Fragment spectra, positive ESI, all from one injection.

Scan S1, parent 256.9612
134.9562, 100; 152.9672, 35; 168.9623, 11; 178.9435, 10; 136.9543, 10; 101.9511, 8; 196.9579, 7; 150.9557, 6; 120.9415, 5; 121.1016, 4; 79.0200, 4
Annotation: Reads as inorganic or metal-containing ion. RT = 0.3 min

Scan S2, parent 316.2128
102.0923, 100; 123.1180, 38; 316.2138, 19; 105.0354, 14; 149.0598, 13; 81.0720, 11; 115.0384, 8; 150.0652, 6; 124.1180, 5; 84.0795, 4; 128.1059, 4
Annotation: C16H30NO5+; most likely C16H29NO5 as [M+H]+. No structure assigned. This scan alone may not settle the call. RT = 2.2 min.
Chance of each structure for C16H29NO5 [M+H]+: COC(=O)CCC(=O)OCCN1C(C)(C)CC(O)CC1(C)C, p=17% | COC(=O)CCC(=O)OC1CC(C)(C)N(CCO)C(C)(C)C1 (in silico), p=4% | not listed, p=79%
Assigned peaks: 316.2138 C16H30NO5+ (precursor) | 149.0598 C9H9O2+ | 123.1180 C9H15+ | 115.0384 C5H7O3+ | 102.0923 C5H12NO+

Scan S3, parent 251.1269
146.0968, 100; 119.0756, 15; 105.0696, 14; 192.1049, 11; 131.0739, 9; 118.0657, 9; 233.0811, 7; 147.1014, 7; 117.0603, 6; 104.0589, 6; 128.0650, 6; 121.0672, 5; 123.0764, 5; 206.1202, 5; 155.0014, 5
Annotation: Best ion formula, uncertain: C12H20NaO4+. Another ion of the same compound would help confirm this. Much of the strong signal is not assigned to this ion. RT = 2.4 min

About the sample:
Species: Eucasphaeria capensis
Instrument: impact HD
Preparation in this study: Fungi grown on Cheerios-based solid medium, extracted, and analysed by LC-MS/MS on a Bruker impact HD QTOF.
Medium: Cheerios-based medium
Material: fungal culture extract
Data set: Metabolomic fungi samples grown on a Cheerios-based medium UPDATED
Keywords: Metabolomic, fungi, Microbes, Cheerios
Repository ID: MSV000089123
